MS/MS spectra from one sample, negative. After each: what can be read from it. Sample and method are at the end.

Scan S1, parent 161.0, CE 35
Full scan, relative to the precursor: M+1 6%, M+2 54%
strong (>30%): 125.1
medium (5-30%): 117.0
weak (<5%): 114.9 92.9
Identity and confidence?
Ion formula probably C6H3Cl2O-. May be an in-source fragment. It comes off at 1189 s.

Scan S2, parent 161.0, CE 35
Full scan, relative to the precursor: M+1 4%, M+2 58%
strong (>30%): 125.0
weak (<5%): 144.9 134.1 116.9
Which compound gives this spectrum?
Ion formula probably C6H3Cl2O-. May be an in-source fragment. It comes off at 1178 s.

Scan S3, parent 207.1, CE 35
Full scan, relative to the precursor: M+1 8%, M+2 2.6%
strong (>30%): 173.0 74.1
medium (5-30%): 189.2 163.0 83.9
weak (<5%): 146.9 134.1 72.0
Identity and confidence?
Ion formula probably C10H11N2OS-. May be an in-source fragment. It comes off at 1203 s.

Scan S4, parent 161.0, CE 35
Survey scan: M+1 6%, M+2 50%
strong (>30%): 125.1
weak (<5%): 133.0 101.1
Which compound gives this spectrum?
Ion formula probably C6H3Cl2O-. May be an in-source fragment. It comes off at 1190 s.

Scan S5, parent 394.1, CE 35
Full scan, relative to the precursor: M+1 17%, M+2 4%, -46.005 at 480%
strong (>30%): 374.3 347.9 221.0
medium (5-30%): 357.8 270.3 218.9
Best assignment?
Ion formula probably C17H20N3O6S-. Another ion of the same compound would help confirm this. It comes off at 1199 s.

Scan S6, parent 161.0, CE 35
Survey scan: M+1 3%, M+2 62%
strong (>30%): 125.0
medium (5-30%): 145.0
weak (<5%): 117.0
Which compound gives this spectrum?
Ion formula probably C6H3Cl2O-. May be an in-source fragment. It comes off at 1205 s.

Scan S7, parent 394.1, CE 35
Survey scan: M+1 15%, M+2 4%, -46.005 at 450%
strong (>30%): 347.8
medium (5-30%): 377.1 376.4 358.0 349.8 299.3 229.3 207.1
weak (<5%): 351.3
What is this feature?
Ion formula probably C17H20N3O6S-. Another ion of the same compound would help confirm this. It comes off at 1157 s.

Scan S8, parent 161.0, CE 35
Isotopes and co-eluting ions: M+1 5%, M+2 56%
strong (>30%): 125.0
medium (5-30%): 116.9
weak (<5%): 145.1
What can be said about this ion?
Ion formula probably C6H3Cl2O-. May be an in-source fragment. It comes off at 1192 s.

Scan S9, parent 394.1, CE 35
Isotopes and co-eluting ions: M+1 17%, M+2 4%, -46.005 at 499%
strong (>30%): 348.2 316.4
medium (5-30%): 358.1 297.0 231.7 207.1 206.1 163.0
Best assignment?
Ion formula probably C17H20N3O6S-. Another ion of the same compound would help confirm this. It comes off at 1152 s.

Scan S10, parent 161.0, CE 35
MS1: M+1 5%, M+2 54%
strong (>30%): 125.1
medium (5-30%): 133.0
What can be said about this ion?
Composition C6H3Cl2O-; not identified further. May be an in-source fragment. It comes off at 1208 s.

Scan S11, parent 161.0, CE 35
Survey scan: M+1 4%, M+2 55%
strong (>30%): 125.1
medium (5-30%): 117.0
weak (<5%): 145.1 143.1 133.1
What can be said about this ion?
Ion formula probably C6H3Cl2O-. May be an in-source fragment. It comes off at 1155 s.

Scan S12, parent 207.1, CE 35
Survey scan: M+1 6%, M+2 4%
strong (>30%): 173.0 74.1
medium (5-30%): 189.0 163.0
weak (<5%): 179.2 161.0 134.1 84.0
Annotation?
Ion formula probably C10H11N2OS-. May be an in-source fragment. It comes off at 1199 s.

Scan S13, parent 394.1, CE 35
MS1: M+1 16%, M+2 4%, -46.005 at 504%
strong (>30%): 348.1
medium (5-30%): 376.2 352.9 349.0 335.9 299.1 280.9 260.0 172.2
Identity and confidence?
Ion formula probably C17H20N3O6S-. Another ion of the same compound would help confirm this. It comes off at 1197 s.

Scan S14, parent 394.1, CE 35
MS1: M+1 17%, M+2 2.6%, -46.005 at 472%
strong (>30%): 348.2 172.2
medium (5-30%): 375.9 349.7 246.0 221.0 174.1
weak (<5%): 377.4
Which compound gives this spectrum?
Ion formula probably C17H20N3O6S-. Another ion of the same compound would help confirm this. It comes off at 1201 s.

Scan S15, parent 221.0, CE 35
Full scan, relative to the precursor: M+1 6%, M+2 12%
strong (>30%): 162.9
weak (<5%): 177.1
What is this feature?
[M-H]- of C8H6Cl2O3; a weak lead is 2,4-Dichlorophenoxyacetic acid, O=C(O)COc1ccc(Cl)cc1Cl or something close to it. The selected precursor is its M+2 isotope peak. It comes off at 1169 s.

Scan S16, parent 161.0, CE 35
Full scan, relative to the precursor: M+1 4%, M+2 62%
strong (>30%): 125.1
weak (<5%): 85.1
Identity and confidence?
Ion formula probably C6H3Cl2O-. May be an in-source fragment. It comes off at 1151 s.

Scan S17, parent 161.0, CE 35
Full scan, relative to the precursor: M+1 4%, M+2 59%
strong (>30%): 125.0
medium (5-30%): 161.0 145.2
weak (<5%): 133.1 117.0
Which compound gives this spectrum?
Composition C6H3Cl2O-; not identified further. May be an in-source fragment. It comes off at 1174 s.

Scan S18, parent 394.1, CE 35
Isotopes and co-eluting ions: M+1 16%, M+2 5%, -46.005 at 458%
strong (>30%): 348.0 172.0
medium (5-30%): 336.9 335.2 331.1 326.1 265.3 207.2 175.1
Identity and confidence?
Ion formula probably C17H20N3O6S-. Another ion of the same compound would help confirm this. It comes off at 1204 s.

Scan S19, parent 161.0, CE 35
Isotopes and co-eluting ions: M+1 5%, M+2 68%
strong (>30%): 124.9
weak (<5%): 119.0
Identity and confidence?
Ion formula probably C6H3Cl2O-. May be an in-source fragment. It comes off at 1160 s.

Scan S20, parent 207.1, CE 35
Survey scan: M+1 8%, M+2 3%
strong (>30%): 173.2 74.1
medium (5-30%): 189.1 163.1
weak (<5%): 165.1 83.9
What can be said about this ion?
Ion formula probably C10H11N2OS-. May be an in-source fragment. It comes off at 1211 s.

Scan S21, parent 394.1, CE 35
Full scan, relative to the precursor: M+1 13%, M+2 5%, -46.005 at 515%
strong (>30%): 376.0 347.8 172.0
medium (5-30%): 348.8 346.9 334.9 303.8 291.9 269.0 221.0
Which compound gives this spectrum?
Ion formula probably C17H20N3O6S-. Another ion of the same compound would help confirm this. It comes off at 1159 s.

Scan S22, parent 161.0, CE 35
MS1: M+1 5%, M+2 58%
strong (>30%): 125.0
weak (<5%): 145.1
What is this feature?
Ion formula probably C6H3Cl2O-. May be an in-source fragment. It comes off at 1201 s.

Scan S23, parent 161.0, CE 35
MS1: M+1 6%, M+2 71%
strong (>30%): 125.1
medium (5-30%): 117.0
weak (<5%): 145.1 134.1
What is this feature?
Ion formula probably C6H3Cl2O-. May be an in-source fragment. It comes off at 1182 s.

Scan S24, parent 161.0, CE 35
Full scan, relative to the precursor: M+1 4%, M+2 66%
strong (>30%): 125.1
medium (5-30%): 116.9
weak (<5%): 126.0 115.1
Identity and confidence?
Ion formula probably C6H3Cl2O-. May be an in-source fragment. It comes off at 1206 s.

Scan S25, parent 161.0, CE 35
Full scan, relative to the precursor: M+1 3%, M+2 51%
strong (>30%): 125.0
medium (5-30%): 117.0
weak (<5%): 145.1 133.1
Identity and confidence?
Ion formula probably C6H3Cl2O-. May be an in-source fragment. It comes off at 1158 s.

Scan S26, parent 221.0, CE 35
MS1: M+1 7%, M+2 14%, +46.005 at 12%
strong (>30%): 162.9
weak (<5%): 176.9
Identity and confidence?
Tentatively 2,4-Dichlorophenoxyacetic acid, O=C(O)COc1ccc(Cl)cc1Cl (C8H6Cl2O3, [M-H]-). The selected precursor is its M+2 isotope peak. It comes off at 1186 s.

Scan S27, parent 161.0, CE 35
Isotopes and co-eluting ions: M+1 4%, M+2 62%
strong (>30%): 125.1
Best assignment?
Composition C6H3Cl2O-; not identified further. May be an in-source fragment. It comes off at 1173 s.

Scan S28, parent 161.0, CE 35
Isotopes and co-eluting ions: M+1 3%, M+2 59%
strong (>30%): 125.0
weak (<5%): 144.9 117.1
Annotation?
Composition C6H3Cl2O-; not identified further. May be an in-source fragment. It comes off at 1171 s.

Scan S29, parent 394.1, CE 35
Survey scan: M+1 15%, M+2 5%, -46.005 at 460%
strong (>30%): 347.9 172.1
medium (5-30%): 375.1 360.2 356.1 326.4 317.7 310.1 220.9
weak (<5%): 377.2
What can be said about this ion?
Ion formula probably C17H20N3O6S-. Another ion of the same compound would help confirm this. It comes off at 1210 s.

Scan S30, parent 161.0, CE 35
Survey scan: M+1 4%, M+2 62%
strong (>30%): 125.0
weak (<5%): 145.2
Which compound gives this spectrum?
Ion formula probably C6H3Cl2O-. May be an in-source fragment. It comes off at 1194 s.

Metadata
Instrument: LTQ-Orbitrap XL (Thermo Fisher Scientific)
Sample metadata: a blank or control run
Title: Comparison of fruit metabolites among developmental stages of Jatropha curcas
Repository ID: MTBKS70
